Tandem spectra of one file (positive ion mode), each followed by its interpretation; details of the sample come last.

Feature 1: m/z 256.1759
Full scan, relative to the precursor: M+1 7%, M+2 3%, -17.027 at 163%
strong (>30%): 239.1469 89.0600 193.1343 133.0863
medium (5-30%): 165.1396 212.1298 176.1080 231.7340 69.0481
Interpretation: Tentative composition C10H26NO6+. The call may need more than this one scan. It comes off at 23.5 min. Energy setting: 40.

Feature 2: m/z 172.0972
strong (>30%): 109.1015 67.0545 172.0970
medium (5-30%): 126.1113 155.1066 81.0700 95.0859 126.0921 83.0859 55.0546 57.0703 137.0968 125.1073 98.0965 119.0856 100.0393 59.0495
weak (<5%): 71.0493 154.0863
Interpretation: Fragments: 126.0921 C7H12NO+, 95.0859 C7H11+, 83.0859 C6H11+, 81.0700 C6H9+, 67.0545 C5H7+, 55.0546 C4H7+. The ion is C8H14NO3+. The spectrum may be mixed. It comes off at 23.5 min. Energy setting: 40.

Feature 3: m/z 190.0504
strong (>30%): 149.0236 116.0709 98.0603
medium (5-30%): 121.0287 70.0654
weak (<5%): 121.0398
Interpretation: Assigned ions: 149.0236 C8H5O3+, 121.0287 C7H5O2+. Tentative composition C10H8NO3+. The spectrum may be mixed. It comes off at 23.4 min. Energy setting: 40.

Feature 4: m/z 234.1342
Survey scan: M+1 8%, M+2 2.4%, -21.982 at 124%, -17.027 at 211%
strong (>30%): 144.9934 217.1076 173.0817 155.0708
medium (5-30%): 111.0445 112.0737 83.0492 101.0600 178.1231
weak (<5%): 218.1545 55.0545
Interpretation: Neutral losses: NH3 to 217.1076. The ion is C10H20NO5+. Estimated probability 1.00. It comes off at 23.5 min. Energy setting: 40.

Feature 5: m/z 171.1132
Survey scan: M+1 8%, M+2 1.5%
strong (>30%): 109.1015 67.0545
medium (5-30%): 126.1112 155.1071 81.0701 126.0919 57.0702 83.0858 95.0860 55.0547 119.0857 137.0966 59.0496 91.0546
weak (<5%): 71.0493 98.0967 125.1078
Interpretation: Neutral losses: CH3NO to 126.0919. The ion is C8H15N2O2+. It comes off at 23.5 min. Energy setting: 40.

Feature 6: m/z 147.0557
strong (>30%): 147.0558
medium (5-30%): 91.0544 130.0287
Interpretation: Neutral losses: NH3 to 130.0287. Likely formula C8H6N2O ([M+H]+, ion C8H7N2O+). Estimated probability 0.84. The spectrum may be mixed. It comes off at 23.4 min. Energy setting: 40.
Structure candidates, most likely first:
phthalamide, NC(=O)c1ccccc1C(N)=O as [M+H-H2O]+, p=11%
4-cyanobenzamide, N#Cc1ccc(C(N)=O)cc1 as [M+H]+, p=9%
2-aminoindol-3-one, NC1=Nc2ccccc2C1=O as [M+H]+, p=8%
3-imino-1-pyridin-3-ylprop-2-en-1-one, N=C=CC(=O)c1cccnc1 as [M+H]+, p=6%
2-cyanobenzamide, N#Cc1ccccc1C(N)=O as [M+H]+, p=4%
other, p=62%

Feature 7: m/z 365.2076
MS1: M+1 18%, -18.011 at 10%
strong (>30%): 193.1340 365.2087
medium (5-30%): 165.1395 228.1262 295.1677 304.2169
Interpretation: Ranked ion formulas (unconfirmed): C19H29N2O5+, score 0.70. If C19H29N2O5+: fragments: 193.1340 C11H17N2O+, 165.1395 C10H17N2+. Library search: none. It comes off at 23.5 min. Energy setting: 40.

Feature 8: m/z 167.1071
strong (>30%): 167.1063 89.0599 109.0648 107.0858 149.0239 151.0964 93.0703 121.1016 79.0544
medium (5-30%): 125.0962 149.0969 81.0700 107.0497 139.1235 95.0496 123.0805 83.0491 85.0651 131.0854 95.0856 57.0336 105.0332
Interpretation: Neutral losses: CH2O2 to 121.1016, C2H4O2 to 107.0858, C6H6 to 89.0599. Fragment formulas: 109.0648 C7H9O+, 107.0858 C8H11+. Likely formula C10H14O2 ([M+H]+, ion C10H15O2+). Estimated probability 0.87. The spectrum may be mixed. It comes off at 23.4 min. Energy setting: 40.

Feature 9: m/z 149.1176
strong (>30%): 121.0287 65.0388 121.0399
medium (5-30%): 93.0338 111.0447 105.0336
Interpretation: Tentative composition C7H17O3+. The spectrum may be mixed. It comes off at 23.5 min. Energy setting: 40.

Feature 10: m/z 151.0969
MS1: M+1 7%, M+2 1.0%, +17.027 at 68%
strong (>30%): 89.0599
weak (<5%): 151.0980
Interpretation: Likely formula C6H14O4 ([M+H]+, ion C6H15O4+). Estimated probability 0.77. It comes off at 23.5 min. Energy setting: 40.
Structure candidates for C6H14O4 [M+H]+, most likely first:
Triethylene glycol, OCCOCCOCCO, p=41%
other, p=59%

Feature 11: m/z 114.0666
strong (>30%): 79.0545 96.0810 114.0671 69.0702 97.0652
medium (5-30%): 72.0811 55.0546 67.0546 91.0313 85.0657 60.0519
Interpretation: Tentative composition C4H8N3O+. The spectrum may be mixed. It comes off at 23.5 min. Energy setting: 40.

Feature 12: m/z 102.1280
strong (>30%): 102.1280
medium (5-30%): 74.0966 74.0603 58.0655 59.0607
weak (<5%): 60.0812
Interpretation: Neutral losses: C2H4 to 74.0966. Likely formula C6H15N ([M+H]+, ion C6H16N+). Likely class: Organonitrogen compounds. Estimated probability 0.85. The spectrum may be mixed. It comes off at 23.5 min. Energy setting: 40.
Structure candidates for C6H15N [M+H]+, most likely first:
Triethylamine, CCN(CC)CC, p=41%
hexylamine, CCCCCCN, p=16%
1,3-Dimethylbutylamine, CC(C)CC(C)N, p=7%
other, p=36%

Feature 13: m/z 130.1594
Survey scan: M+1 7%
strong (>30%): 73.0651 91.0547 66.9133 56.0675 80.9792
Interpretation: The ion is C8H20N+. Some main peaks are unassigned, so the spectrum may be mixed. It comes off at 23.5 min. Energy setting: 40.

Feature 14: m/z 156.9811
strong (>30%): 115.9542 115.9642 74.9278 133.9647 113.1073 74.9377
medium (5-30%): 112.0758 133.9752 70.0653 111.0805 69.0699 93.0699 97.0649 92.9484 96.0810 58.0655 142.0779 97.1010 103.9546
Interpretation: No formula scored well. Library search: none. The spectrum may be mixed. It comes off at 23.4 min. Energy setting: 40.

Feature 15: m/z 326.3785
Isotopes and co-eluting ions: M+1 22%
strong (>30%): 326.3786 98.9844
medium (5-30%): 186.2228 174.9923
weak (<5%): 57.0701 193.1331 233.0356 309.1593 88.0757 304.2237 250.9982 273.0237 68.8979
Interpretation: The ion is C22H48N+. It comes off at 23.4 min. Energy setting: 40.

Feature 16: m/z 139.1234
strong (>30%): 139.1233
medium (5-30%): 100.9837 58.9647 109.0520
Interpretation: Tentative composition C8H15N2+. The spectrum may be mixed. It comes off at 23.4 min. Energy setting: 40.

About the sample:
Instrument: Thermo Q Exactive HF-X Orbitrap
Preparation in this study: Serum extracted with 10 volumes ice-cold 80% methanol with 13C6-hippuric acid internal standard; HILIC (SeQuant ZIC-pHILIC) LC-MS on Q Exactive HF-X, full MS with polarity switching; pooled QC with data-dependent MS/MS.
Run type: pooled QC
Method: positive ion data-dependent MS/MS
Sample: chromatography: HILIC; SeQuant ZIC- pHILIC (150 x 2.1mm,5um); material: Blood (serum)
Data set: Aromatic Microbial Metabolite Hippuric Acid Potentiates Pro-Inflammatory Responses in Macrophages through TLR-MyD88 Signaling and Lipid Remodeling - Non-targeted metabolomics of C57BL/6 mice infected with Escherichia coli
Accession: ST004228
